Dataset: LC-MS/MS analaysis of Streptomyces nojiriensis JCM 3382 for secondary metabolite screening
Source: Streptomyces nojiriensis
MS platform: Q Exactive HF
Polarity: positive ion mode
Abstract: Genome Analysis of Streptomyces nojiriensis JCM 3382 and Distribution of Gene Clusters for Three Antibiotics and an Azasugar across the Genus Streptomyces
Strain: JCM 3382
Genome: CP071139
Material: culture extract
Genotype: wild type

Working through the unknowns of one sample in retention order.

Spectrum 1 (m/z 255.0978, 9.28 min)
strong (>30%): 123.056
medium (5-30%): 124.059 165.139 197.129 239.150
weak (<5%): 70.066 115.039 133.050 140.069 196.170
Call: [M]+ of C11H15N2O5, probably Nicotinamide riboside, NC(=O)c1ccc[n+](C2OC(CO)C(O)C2O)c1. Class: Organooxygen compounds. Estimated probability 0.84.
Possible structures for C11H15N2O5 [M]+ (probability): Nicotinamide riboside, NC(=O)c1ccc[n+](C2OC(CO)C(O)C2O)c1: 0.84; NC(=O)c1ccc[n+](C2(CO)OCC(O)C2O)c1: 0.10; other: 0.06
Annotated peaks: 123.056 = C6H7N2O+; 133.050 = C5H9O4+ (piece *C1OC(CO)C(O)C1O)

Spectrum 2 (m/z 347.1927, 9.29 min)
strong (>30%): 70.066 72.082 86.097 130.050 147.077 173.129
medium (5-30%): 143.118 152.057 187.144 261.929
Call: Ion C14H27N4O6+, likely [M+H]+ of C14H26N4O6; structure open. Class: Polypeptides. Estimated probability 0.92.
Possible structures for C14H26N4O6 [M+H]+ (probability): Leu-Ser-Gln, CC(C)CC(N)C(=O)NC(CO)C(=O)NC(CCC(N)=O)C(=O)O: 0.08; Ser-Leu-Gln, CC(C)CC(NC(=O)C(N)CO)C(=O)NC(CCC(N)=O)C(=O)O: 0.06; other: 0.86
Annotated peaks: 70.066 = C4H8N+; 72.082 = C4H10N+; 86.097 = C5H12N+; 130.050 = C5H8NO3+; 143.118 = C7H15N2O+; 147.077 = C5H11N2O3+; 173.129 = C8H17N2O2+; 187.144 = C9H19N2O2+

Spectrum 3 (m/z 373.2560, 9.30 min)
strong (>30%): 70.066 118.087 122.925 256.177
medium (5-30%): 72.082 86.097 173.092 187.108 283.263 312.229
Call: By mass alone: 173.092 C7H13N2O3+, 118.087 C5H12NO2+, 86.097 C5H12N+.

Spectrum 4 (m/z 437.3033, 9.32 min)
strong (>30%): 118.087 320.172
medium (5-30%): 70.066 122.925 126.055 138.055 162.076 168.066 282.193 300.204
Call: By mass alone: 168.066 C8H10NO3+, 138.055 C7H8NO2+, 126.055 C6H8NO2+, 118.087 C5H12NO2+.

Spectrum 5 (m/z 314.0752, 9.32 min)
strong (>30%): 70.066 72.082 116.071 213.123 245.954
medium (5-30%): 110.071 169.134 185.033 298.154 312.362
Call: Ion C10H17KN3O6+, likely [M+K]+ of C10H17N3O6; structure open. Another ion of the same compound would help confirm this. Estimated probability 0.76.
Annotated peaks: 70.066 = C4H8N+; 72.082 = C4H10N+; 110.071 = C5H8N3+; 116.071 = C5H10NO2+; 185.033 = C5H10KN2O3+

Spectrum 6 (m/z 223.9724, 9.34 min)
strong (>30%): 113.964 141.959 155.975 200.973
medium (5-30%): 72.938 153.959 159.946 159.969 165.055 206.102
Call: Reads as iron adduct ion (FeC4H7N3O3Na+). Estimated probability 0.93.

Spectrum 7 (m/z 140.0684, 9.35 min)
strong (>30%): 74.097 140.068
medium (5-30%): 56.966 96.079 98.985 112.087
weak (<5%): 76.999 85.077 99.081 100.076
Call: Tentative composition C5H11NNaO2+. The call may need more than this one scan.

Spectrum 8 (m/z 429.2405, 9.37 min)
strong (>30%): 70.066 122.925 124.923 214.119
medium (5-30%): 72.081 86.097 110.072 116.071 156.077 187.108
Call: By mass alone: 156.077 C6H10N3O2+, 116.071 C5H10NO2+, 110.072 C5H8N3+.
